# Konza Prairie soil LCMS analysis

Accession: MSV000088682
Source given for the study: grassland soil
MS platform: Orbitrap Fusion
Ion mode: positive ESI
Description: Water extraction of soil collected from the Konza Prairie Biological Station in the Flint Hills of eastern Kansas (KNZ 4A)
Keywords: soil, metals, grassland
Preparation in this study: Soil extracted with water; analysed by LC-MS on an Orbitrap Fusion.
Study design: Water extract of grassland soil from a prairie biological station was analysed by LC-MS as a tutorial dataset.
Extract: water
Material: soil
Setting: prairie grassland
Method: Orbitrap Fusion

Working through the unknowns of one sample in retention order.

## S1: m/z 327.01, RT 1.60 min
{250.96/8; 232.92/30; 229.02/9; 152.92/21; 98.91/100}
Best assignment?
Likely inorganic or metal-containing ion.

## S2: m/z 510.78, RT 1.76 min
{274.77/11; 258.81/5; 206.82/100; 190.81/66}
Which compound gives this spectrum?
Likely inorganic or metal-containing ion.

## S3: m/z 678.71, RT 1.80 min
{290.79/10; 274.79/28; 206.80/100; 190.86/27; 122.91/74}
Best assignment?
Likely inorganic or metal-containing ion.

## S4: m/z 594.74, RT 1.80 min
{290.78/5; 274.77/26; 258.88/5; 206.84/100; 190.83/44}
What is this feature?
Likely inorganic or metal-containing ion.

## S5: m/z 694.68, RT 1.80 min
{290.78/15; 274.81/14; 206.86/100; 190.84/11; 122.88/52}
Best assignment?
Likely inorganic or metal-containing ion.

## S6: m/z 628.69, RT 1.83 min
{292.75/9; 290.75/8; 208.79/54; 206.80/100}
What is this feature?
Likely inorganic or metal-containing ion.

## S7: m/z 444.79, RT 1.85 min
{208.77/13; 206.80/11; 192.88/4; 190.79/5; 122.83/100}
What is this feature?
Likely inorganic or metal-containing ion.

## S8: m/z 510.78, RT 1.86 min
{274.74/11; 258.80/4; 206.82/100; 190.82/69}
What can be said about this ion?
Likely inorganic or metal-containing ion.

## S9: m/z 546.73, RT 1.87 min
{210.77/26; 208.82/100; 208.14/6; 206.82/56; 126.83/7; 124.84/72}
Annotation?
Likely inorganic or metal-containing ion.

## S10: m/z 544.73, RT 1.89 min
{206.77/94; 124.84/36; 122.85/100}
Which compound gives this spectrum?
Likely inorganic or metal-containing ion.

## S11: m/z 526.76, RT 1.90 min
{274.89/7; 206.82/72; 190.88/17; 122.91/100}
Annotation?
Likely inorganic or metal-containing ion.

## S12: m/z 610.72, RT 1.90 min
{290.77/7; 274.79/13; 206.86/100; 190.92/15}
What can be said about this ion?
Likely inorganic or metal-containing ion.

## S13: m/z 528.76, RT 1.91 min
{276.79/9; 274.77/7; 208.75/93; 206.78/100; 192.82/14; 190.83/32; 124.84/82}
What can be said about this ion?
Likely inorganic or metal-containing ion.

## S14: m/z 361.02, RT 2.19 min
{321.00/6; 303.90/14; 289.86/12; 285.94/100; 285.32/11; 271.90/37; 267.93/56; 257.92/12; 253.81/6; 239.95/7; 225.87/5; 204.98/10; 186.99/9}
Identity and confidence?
Likely inorganic or metal-containing ion.

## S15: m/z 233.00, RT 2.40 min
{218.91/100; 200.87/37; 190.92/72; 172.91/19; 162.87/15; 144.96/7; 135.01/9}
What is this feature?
Likely inorganic or metal-containing ion.
